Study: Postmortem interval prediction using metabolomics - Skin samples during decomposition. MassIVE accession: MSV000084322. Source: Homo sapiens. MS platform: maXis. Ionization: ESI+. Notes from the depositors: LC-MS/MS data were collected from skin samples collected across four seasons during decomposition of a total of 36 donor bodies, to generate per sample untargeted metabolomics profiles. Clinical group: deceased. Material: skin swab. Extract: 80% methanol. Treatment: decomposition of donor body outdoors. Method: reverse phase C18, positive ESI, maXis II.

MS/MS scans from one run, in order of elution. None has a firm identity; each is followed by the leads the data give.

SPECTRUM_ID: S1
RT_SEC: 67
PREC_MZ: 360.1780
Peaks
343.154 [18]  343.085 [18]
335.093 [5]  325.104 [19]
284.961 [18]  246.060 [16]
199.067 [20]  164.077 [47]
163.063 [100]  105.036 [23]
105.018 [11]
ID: Composition C20H26NO5+; not identified further. This scan alone may not settle the call. Much of the strong signal is not assigned to this ion.

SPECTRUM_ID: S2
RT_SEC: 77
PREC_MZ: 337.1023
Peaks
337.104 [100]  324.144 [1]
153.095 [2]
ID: Composition C18H18NaO5+; not identified further. Another ion of the same compound would help confirm this.

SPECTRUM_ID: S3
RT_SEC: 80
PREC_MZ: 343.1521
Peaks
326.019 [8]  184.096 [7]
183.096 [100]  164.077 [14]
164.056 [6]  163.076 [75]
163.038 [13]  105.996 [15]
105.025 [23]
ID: Best ion formula, uncertain: C20H23O5+. This scan alone may not settle the call. Much of the strong signal is not assigned to this ion.

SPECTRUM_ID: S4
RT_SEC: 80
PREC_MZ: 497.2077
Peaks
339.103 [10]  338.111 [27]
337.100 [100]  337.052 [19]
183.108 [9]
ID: Candidate ion formulas, none certain: C27H33N2O5S+ 0.10.

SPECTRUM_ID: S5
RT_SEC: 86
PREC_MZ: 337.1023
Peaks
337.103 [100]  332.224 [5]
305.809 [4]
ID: Composition C18H18NaO5+; not identified further. Another ion of the same compound would help confirm this.

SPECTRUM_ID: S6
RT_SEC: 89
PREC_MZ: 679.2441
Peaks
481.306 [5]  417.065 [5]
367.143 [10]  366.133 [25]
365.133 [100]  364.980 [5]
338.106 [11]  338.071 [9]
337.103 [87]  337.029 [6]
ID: Best ion formula, uncertain: C35H35N8O5S+. This scan alone may not settle the call. Confidence 0.70.
Structure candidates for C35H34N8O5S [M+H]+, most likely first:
0.18 [C-]#[N+]C(=Cc1cc2c(s1)-c1ccc(N(C)CCOC(=O)NCc3ccc(COc4nc(N)nc5nc[nH]c45)cc3)cc1C2(C)C)C(=O)OC
0.08 COC(=O)C(C#N)=Cc1cc2c(s1)-c1ccc(N(C)CCOC(=O)NCc3ccc(COc4nc(N)nc5nc[nH]c45)cc3)cc1C2(C)C
0.74 not listed

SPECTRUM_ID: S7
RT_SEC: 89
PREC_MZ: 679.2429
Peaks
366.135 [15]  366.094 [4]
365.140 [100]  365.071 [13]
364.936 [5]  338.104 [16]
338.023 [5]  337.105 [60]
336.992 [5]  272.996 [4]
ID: Best ion formula, uncertain: C35H35N8O5S+. This scan alone may not settle the call. Confidence 0.69.
Structure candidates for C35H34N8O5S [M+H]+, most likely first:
0.19 [C-]#[N+]C(=Cc1cc2c(s1)-c1ccc(N(C)CCOC(=O)NCc3ccc(COc4nc(N)nc5nc[nH]c45)cc3)cc1C2(C)C)C(=O)OC
0.09 COC(=O)C(C#N)=Cc1cc2c(s1)-c1ccc(N(C)CCOC(=O)NCc3ccc(COc4nc(N)nc5nc[nH]c45)cc3)cc1C2(C)C
0.72 not listed

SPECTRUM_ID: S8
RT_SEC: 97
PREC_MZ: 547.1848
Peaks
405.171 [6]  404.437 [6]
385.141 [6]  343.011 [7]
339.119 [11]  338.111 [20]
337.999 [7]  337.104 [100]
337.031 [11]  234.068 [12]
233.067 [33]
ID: Candidate ion formulas, none certain: C25H31N4O8S+ 0.10.

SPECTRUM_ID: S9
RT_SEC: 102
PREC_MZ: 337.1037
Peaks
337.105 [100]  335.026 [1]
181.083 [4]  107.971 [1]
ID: Best ion formula, uncertain: C18H18NaO5+. Another ion of the same compound would help confirm this.

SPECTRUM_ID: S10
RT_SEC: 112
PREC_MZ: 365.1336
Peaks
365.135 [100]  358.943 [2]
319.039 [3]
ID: Best ion formula, uncertain: C20H22NaO5+. Another ion of the same compound would help confirm this.

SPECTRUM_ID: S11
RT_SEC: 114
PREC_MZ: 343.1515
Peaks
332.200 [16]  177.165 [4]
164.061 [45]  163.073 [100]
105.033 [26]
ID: [M+H]+ of C20H22O5; best candidate, uncertain: Di(propylene glycol) dibenzoate, CC(COCC(C)OC(=O)c1ccccc1)OC(=O)c1ccccc1. Much of the strong signal is not assigned to this ion.

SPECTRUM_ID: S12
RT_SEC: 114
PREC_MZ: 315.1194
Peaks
201.086 [14]  183.079 [11](C13H11O+ (loss of C5H8O4))
150.045 [9]  149.061 [100](C9H9O2+ (loss of C9H10O3))
ID: Ion C18H19O5+, likely [M+H]+ of C18H18O5; structure open. This scan alone may not settle the call. Confidence 0.74.
Structure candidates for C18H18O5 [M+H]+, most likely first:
0.27 Diethylene glycol dibenzoate, O=C(OCCOCCOC(=O)c1ccccc1)c1ccccc1
0.73 not listed

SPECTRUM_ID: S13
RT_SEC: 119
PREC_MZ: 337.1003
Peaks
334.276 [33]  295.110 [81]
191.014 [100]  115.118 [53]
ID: Best ion formula, uncertain: C18H18NaO5+. This scan alone may not settle the call.

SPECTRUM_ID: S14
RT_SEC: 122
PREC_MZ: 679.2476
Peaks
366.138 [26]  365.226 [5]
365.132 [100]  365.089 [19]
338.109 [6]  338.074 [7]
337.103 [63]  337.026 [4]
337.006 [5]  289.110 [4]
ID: Best ion formula, uncertain: C35H35N8O5S+. This scan alone may not settle the call. Confidence 0.67.
Structure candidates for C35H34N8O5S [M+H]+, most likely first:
0.24 [C-]#[N+]C(=Cc1cc2c(s1)-c1ccc(N(C)CCOC(=O)NCc3ccc(COc4nc(N)nc5nc[nH]c45)cc3)cc1C2(C)C)C(=O)OC
0.07 COC(=O)C(C#N)=Cc1cc2c(s1)-c1ccc(N(C)CCOC(=O)NCc3ccc(COc4nc(N)nc5nc[nH]c45)cc3)cc1C2(C)C
0.69 not listed

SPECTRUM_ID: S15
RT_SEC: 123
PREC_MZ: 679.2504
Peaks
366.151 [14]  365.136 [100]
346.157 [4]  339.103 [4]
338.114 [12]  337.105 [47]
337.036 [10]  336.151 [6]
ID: Best ion formula, uncertain: C35H35N8O5S+. This scan alone may not settle the call. Confidence 0.54.
Structure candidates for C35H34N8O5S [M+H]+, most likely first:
0.17 [C-]#[N+]C(=Cc1cc2c(s1)-c1ccc(N(C)CCOC(=O)NCc3ccc(COc4nc(N)nc5nc[nH]c45)cc3)cc1C2(C)C)C(=O)OC
0.05 COC(=O)C(C#N)=Cc1cc2c(s1)-c1ccc(N(C)CCOC(=O)NCc3ccc(COc4nc(N)nc5nc[nH]c45)cc3)cc1C2(C)C
0.78 not listed
